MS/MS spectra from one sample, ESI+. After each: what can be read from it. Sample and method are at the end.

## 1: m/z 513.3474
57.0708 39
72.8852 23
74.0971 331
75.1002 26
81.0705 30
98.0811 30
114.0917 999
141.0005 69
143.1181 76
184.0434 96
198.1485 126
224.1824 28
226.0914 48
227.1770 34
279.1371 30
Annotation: Small ions: 143.1181 C7H15N2O+, 114.0917 C6H12NO+, 74.0971 C4H12N+. No confident formula. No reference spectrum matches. Retention 8.8 min.

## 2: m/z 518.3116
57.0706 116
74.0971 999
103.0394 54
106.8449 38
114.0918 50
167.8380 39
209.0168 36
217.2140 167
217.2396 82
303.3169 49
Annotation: Small ions: 114.0918 C6H12NO+, 103.0394 C4H7O3+, 74.0971 C4H12N+. No confident formula. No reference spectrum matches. Retention 8.3 min.

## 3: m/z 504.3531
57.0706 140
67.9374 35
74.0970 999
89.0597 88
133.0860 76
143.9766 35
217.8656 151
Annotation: Ranked ion formulas (unconfirmed): C26H50NO8+ (58% of fragment height). Assuming C26H50NO8+: fragments: 133.0860 C6H13O3+, 89.0597 C4H9O2+, 74.0970 C4H12N+, 57.0706 C4H9+. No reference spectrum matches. Retention 8.2 min.

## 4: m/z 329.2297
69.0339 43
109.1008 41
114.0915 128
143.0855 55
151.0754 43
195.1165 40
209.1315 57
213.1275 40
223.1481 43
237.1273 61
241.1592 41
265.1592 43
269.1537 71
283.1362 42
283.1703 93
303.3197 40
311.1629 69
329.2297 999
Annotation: The ion is C16H34NaO5+. Another ion of the same compound would help confirm this. Retention 8.2 min.

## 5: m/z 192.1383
72.0450 27 C3H6NO+
100.0763 47 C5H10NO+ (piece *C(=O)N(CC)CC)
109.9032 132
113.9636 52
119.0494 571 C8H7O+ (piece *C(=O)c1cccc(C)c1)
127.9134 49
136.0758 48 C8H10NO+
140.9824 45
150.0904 143
160.1116 58 C11H14N+
168.9406 205
168.9772 54
169.0345 69
188.7771 30
192.1381 999 C12H18NO+ precursor
Annotation: [M+H]+ of C12H17NO, probably DEET, CCN(CC)C(=O)c1cccc(C)c1. Likely class: Benzene and substituted derivatives. Retention 8.4 min.
Ranked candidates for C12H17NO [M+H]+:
- DEET, CCN(CC)C(=O)c1cccc(C)c1 0.78
- N,N-diethyl-4-methylbenzamide, CCN(CC)C(=O)c1ccc(C)cc1 0.07
- not listed 0.15

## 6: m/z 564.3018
55.0550 42 C4H7+
57.0707 91 C4H9+
74.0970 999
101.0599 60 C5H9O2+
111.0442 119 C6H7O2+
114.0917 49
129.0547 162 C6H9O3+
131.0977 42
147.0658 53 C6H11O4+
201.1114 243
218.0564 207
289.8497 41
303.3227 63
Annotation: Best ion formula, uncertain: C26H46NO12+. Retention 8.3 min.

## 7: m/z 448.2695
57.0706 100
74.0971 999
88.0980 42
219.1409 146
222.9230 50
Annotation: Small ions: 74.0971 C4H12N+. Ranked ion formulas (unconfirmed): C25H38NO6+ (47% of fragment height). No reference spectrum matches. Retention 8.5 min.

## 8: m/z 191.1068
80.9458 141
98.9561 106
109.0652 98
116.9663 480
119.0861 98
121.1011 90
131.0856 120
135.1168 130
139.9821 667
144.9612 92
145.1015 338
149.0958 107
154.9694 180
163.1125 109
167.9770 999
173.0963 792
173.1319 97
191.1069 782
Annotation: The ion is C12H15O2+. Retention 8.5 min.

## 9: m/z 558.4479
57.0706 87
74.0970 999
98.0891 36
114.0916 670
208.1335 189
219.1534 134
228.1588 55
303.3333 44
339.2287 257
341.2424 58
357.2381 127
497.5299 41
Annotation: Small ions: 114.0916 C6H12NO+, 74.0970 C4H12N+. Ranked ion formulas (unconfirmed): C30H60N3O6+ (46% of fragment height). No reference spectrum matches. Retention 8.3 min.

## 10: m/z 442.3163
57.0706 89 C4H9+
65.9479 39
74.0970 999 C4H12N+
75.9193 38
114.0914 56 C6H12NO+
303.3129 77
Annotation: Best ion formula, uncertain: C24H44NO6+. Retention 8.2 min.

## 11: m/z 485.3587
69.0705 66 C5H9+
74.0970 97 C4H12N+
95.0495 47 C6H7O+
96.0812 66 C6H10N+
114.0916 999 C6H12NO+
132.1020 59 C6H14NO2+
208.1333 231 C12H18NO2+
216.8165 44
216.8428 60
225.1593 28
227.1743 43
228.1594 149 C12H22NO3+
245.1858 38
303.3178 26
321.2176 22
339.2283 244 C18H31N2O4+
341.2419 42
357.2390 65 C18H33N2O5+
Annotation: Tentatively O=C(O)CCCCCNC(=O)CCCCCCCCCCCCC(=O)NCCCCCC(=O)O or a related isomer (C26H48N2O6, [M+H]+). Likely class: Fatty Acyls. Retention 8.3 min.

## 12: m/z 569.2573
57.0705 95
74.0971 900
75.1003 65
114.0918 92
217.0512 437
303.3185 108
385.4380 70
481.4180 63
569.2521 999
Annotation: Small ions: 114.0918 C6H12NO+, 74.0971 C4H12N+. No confident formula. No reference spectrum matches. Retention 8.3 min.

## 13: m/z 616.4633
51.0247 17
57.0343 86 C3H5O+
57.0705 20
59.0498 999 C3H7O+
74.0970 188
115.0752 24
117.0913 225 C6H13O2+
175.1323 38
224.2669 28
Annotation: [M+NH4]+ of C30H62O11; best candidate, uncertain: PPG (10), CC(O)COC(C)COC(C)COC(C)COC(C)COC(C)COC(C)COC(C)COC(C)COC(C)CO. Likely class: Organooxygen compounds. Retention 8.3 min.
Ranked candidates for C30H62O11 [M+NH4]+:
- PPG (10), CC(O)COC(C)COC(C)COC(C)COC(C)COC(C)COC(C)COC(C)COC(C)COC(C)CO 0.58
- CC(O)COC(C)COC(C)COC(C)COC(C)COCC(C)OCC(C)OCC(C)OCC(C)OCC(C)O 0.09
- not listed 0.33

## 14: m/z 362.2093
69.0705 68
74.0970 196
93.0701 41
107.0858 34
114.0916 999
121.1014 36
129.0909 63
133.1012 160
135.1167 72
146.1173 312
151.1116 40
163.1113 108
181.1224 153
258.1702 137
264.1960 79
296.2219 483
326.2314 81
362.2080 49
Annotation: Small ions: 135.1167 C10H15+, 133.1012 C10H13+, 129.0909 C7H13O2+, 114.0916 C6H12NO+, 74.0970 C4H12N+, 69.0705 C5H9+. No confident formula. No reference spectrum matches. Retention 8.2 min.

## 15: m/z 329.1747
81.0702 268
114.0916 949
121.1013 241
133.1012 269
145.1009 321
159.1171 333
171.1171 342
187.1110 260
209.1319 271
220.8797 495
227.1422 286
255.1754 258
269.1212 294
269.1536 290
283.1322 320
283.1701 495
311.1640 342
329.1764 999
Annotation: Best ion formula, uncertain: C20H25O4+. Retention 8.2 min.

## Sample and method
Source given for the study: environmental samples
Mass spectrometer: Q Exactive HF
Preparation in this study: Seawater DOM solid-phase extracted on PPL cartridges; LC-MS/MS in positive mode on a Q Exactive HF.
Method: LC-MS/MS positive mode, Q Exactive HF
Material: seawater dissolved organic matter
Setting: incubation experiment E1
Extract: PPL solid-phase extraction
Project: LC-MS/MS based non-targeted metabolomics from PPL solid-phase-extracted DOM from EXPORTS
